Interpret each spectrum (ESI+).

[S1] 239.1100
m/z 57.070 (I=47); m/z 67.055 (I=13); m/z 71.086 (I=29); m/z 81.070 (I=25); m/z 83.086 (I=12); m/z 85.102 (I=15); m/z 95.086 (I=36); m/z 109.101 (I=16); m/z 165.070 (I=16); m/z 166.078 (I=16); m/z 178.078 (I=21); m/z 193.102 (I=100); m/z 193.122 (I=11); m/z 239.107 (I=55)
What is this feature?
Low-mass fragments fit 109.101 C8H13+, 95.086 C7H11+, 85.102 C6H13+, 83.086 C6H11+, 81.070 C6H9+, 71.086 C5H11+, 67.055 C5H7+, 57.070 C4H9+. Tentative formulas, best first: C11H13F2N4+ (89% of fragment height). RT = 0.2 min

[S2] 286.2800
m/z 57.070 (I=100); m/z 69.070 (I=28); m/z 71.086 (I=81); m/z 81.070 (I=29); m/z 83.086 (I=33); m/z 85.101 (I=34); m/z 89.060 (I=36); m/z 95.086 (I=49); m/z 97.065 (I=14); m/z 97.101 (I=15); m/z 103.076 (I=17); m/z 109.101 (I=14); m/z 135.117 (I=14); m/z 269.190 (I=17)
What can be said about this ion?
Low-mass fragments fit 85.101 C6H13+, 83.086 C6H11+, 81.070 C6H9+, 71.086 C5H11+, 69.070 C5H9+, 57.070 C4H9+. RT = 0.4 min

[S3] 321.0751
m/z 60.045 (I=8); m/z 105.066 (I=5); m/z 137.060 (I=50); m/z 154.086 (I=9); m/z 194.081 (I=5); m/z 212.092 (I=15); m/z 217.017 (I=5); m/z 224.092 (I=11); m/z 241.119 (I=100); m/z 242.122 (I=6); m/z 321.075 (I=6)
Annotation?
Losses from the precursor: SO3 to 241.119. Tentative formulas, best first: C11H17N2O7S+ (95% of fragment height). If right, neutral C11H16N2O7S, [M+H]+. Under C11H17N2O7S+: peaks explained: 241.119 C11H17N2O4+, 224.092 C11H14NO4+, 217.017 C8H9O5S+, 212.092 C10H14NO4+, 194.081 C10H12NO3+, 154.086 C8H12NO2+, 137.060 C8H9O2+, 105.066 C3H9N2O2+, 60.045 C2H6NO+. RT = 0.6 min

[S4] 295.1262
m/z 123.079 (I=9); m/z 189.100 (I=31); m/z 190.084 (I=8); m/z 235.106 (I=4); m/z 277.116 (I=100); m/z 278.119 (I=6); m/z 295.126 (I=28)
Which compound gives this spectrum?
Ion formula probably C12H20N2NaO5+. RT = 0.6 min.
Assigned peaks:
- 295.126 C12H20N2NaO5+ (precursor)
- 277.116 C12H18N2NaO4+ (H2O lost)
- 235.106 C10H16N2NaO3+ (C2H4O2 lost)
- 190.084 C9H13NNaO2+ (C3H7NO3 lost)
- 189.100 C9H14N2NaO+ (C3H6O4 lost)

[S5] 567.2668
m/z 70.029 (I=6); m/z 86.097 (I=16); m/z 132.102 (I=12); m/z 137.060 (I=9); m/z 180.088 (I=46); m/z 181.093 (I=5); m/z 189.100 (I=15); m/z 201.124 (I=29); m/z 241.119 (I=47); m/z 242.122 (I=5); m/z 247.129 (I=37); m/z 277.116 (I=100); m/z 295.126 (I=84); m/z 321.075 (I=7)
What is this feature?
Low-mass fragments fit 132.102 C6H14NO2+, 86.097 C5H12N+, 70.029 C3H4NO+. RT = 0.7 min

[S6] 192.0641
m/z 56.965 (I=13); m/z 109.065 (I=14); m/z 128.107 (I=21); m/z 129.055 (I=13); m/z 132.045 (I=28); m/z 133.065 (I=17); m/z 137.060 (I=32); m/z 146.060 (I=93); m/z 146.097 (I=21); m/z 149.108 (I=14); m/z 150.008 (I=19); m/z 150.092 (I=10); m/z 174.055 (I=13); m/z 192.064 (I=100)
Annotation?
Ion formula probably C8H11NNaO3+. Another ion of the same compound would help confirm this. RT = 0.7 min

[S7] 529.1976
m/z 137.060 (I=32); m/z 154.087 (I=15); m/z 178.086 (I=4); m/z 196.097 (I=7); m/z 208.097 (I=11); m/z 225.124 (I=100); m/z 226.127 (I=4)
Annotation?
Low-mass fragments fit 154.087 C8H12NO2+. Tentative formulas, best first: C30H29N2O7+ (94% of fragment height). RT = 0.7 min

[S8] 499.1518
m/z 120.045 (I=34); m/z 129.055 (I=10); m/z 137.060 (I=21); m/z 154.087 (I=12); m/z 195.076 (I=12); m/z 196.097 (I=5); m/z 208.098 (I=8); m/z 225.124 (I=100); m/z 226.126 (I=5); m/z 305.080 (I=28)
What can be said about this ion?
Low-mass fragments fit 154.087 C8H12NO2+, 129.055 C6H9O3+. RT = 0.8 min

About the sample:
Organism: Homo sapiens
MS platform: Q Exactive
Preparation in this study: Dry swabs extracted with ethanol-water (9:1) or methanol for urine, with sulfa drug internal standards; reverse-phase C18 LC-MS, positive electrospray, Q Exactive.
This injection: extract: methanol; method: C18 positive ESI, Q Exactive; clinical group: healthy; material: urine
Project: Amerindians UrbanizationGradient
Tags: feces, urine, skin, urban
Accession: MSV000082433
